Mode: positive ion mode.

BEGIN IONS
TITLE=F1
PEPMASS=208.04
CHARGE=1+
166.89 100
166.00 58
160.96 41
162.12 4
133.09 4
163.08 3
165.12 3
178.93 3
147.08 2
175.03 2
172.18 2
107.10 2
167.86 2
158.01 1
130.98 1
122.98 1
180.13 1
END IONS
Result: Reads as inorganic or metal-containing ion. This scan alone may not settle the call. RT 1014 s.

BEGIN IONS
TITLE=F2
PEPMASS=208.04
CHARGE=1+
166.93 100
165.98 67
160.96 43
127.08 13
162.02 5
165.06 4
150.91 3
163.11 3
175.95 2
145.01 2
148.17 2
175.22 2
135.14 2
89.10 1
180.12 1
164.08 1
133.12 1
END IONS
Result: Reads as inorganic or metal-containing ion. This scan alone may not settle the call. RT 1015 s.

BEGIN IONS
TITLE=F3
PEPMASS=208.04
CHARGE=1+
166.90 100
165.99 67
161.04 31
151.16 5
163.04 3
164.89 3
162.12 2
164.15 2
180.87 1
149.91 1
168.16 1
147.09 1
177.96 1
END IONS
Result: Reads as inorganic or metal-containing ion. This scan alone may not settle the call. RT 1016 s.

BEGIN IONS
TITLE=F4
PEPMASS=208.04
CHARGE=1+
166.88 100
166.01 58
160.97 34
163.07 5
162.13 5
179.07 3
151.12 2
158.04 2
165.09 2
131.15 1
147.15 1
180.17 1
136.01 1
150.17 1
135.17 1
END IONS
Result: Reads as inorganic or metal-containing ion. This scan alone may not settle the call. RT 1017 s.

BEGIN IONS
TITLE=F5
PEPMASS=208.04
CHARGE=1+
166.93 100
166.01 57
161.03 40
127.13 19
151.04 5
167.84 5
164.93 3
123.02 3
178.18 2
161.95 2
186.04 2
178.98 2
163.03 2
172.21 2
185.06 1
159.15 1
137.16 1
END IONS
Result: Reads as inorganic or metal-containing ion. This scan alone may not settle the call. RT 1018 s.

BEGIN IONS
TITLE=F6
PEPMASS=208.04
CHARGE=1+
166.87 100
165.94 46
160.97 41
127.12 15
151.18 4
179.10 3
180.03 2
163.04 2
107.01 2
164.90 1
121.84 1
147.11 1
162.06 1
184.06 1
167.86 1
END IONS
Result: Reads as inorganic or metal-containing ion. RT 1019 s.

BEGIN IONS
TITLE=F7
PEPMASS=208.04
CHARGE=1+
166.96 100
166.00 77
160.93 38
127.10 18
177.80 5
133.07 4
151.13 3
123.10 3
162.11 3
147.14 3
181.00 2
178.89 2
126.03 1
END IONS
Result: Reads as inorganic or metal-containing ion. This scan alone may not settle the call. RT 1021 s.

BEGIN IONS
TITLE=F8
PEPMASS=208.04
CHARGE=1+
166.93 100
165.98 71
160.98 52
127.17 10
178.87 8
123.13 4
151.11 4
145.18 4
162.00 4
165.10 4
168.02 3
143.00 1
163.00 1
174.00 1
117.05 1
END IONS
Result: Reads as inorganic or metal-containing ion. This scan alone may not settle the call. RT 1022 s.

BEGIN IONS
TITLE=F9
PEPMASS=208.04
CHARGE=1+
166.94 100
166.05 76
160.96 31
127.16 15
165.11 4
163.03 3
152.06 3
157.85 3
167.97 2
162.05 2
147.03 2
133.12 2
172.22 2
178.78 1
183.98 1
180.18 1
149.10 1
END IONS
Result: Reads as inorganic or metal-containing ion. This scan alone may not settle the call. RT 1023 s.

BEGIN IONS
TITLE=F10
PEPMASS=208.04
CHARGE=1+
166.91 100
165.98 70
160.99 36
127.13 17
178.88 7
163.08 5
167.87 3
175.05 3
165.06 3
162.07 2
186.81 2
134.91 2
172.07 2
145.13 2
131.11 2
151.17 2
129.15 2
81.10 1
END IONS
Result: Reads as inorganic or metal-containing ion. This scan alone may not settle the call. RT 1024 s.

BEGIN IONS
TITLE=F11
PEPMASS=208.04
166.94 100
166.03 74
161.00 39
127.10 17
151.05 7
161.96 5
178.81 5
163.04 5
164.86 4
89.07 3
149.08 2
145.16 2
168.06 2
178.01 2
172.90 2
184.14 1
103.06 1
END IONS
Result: Reads as inorganic or metal-containing ion. This scan alone may not settle the call. RT 1025 s.

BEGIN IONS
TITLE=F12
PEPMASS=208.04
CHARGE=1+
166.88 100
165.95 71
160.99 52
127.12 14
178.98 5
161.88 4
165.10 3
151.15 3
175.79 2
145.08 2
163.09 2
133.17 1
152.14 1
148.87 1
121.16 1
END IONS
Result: Reads as inorganic or metal-containing ion. RT 1027 s.

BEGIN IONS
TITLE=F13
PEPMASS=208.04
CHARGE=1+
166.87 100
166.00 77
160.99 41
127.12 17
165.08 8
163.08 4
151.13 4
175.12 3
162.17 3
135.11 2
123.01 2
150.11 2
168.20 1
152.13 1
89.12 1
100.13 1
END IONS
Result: Reads as inorganic or metal-containing ion. This scan alone may not settle the call. RT 1028 s.

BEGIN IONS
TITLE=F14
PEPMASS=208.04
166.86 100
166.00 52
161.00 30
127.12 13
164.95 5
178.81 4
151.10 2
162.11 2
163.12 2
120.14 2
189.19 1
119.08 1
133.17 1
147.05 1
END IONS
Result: Reads as inorganic or metal-containing ion. This scan alone may not settle the call. RT 1029 s.

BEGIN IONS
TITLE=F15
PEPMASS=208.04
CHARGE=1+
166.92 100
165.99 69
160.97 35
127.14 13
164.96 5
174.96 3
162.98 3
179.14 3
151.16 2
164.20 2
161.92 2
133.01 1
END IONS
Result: Reads as inorganic or metal-containing ion. RT 1030 s.

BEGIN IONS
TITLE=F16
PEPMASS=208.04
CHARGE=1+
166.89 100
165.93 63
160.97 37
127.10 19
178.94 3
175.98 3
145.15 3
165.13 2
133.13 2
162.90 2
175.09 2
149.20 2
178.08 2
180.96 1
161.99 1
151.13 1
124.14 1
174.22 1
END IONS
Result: Reads as inorganic or metal-containing ion. This scan alone may not settle the call. RT 1031 s.

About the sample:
Species: Thalassiosira pseudonana
Mass spectrometer: Thermo Scientific LTQ FT Ultra
Extract: 90:10 water:acetonitrile
Method: reverse phase LC, LTQ FT Ultra, ESI positive
Data set: MetaboLights MTBLS144 - GNPS Dissolved organic matter produced by Thalassiosira pseudonana
MassIVE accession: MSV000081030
